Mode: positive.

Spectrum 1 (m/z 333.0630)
{108.0440, 6.16}[C6H6NO+] {156.0112, 8.17}[C6H6NO2S+] {156.0765, 10.52} {240.0040, 6.51} {311.0776, 5.04} {333.0621, 100.00}[precursor]
What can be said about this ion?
Tentative composition C12H14N4NaO4S+. Confidence 0.90. Retention time: 206 s.

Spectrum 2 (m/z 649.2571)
{319.0970, 14.79} {333.1134, 76.71}[C21H17O4+] {334.1149, 12.38} {336.1266, 100.00} {336.7285, 38.40} {337.1262, 100.00} {338.1268, 19.49} {342.1180, 46.95} {489.6790, 27.32} {490.1806, 25.68}
Identity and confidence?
Tentative composition C36H38N2NaO8+. This scan alone may not settle the call. Confidence 0.90. Retention time: 296 s.

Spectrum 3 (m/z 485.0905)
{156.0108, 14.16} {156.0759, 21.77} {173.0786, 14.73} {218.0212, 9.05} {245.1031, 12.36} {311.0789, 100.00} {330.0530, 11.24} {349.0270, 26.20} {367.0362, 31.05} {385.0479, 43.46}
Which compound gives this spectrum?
Tentative formulas, best first: C14H22N4O13P+ 0.17. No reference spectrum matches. Retention time: 205 s.

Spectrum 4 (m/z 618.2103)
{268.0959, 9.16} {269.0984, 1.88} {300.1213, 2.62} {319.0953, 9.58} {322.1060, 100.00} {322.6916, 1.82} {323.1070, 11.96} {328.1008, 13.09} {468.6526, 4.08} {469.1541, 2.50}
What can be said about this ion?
Tentative formulas, best first: C37H32NO8+ 0.09. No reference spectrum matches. Retention time: 275 s.

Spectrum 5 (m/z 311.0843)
{108.0452, 33.40}[C6H6NO+] {154.0610, 8.86}[C6H8N3O2+ (*Nc1cc(OC)nc(OC)n1)] {155.0690, 9.12}[C8H11O3+] {156.0118, 66.31}[C6H6NO2S+ (*S(=O)(=O)c1ccc(N)cc1)] {156.0779, 100.00} {157.0790, 7.86} {173.0580, 5.71} {218.0226, 22.80}[C6H8N3O4S+ (*S(=O)(=O)Nc1cc(OC)nc(OC)n1)] {245.1031, 24.04}[C12H13N4O2+] {311.0817, 51.46}[precursor]
Which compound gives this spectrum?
Likely Sulfadimethoxine, COc1cc(NS(=O)(=O)c2ccc(N)cc2)nc(OC)n1 (C12H14N4O4S, [M+H]+). Confidence 0.79. Retention time: 207 s.
Chance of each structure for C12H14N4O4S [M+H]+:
  Sulfadimethoxine, COc1cc(NS(=O)(=O)c2ccc(N)cc2)nc(OC)n1: 79%
  sulphamoprine, COc1cc(OC)nc(NS(=O)(=O)c2ccc(N)cc2)n1: 9%
  Sulfadoxine, COc1ncnc(NS(=O)(=O)c2ccc(N)cc2)c1OC: 5%
  none of these: 7%

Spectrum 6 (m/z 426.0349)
{108.0432, 8.86}[C6H6NO+] {116.0284, 8.23}[C3H6N3S+] {156.0106, 100.00}[C6H6NO2S+] {156.0802, 8.08}[C11H10N+] {157.0131, 7.75} {158.0042, 4.88} {183.0931, 12.73} {247.0562, 17.69} {311.0142, 24.19}[C12H11N2O4S2+] {312.0195, 6.44}
What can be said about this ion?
Likely formula C15H15N5O4S3 ([M+H]+, ion C15H16N5O4S3+). Confidence 0.86. Retention time: 212 s.
Chance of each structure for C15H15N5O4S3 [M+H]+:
  Cc1nnc(NS(=O)(=O)c2ccc(NS(=O)(=O)c3ccc(N)cc3)cc2)s1 (in silico): 23%
  none of these: 77%

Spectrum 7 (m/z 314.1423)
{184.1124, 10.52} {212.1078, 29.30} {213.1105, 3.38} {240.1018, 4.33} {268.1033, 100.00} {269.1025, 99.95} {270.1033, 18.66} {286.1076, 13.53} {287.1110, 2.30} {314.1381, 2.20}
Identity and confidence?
Reads as calcium adduct ion (CaC17H24NO2+). Confidence 0.59. Retention time: 296 s.

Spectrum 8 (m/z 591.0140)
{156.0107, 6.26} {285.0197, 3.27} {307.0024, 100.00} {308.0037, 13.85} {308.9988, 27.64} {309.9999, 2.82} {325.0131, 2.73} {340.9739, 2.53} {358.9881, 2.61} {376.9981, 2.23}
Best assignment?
The ion is C20H18Cl2N8NaO4S2+. Retention time: 162 s.

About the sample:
Study design: Soil samples, solvent and system blanks, and retention time standard mixes supporting a 3D LC-MS imaging study of tomato and pepper plants. The runs are support data with no treatment comparison.
This injection: run type: standard; material: retention time standard mix
Data set: 3D Nightshades Soils, Blanks, Standards
Keywords: Plants, Soil, Untargeted Metabolomics, Metabolomics
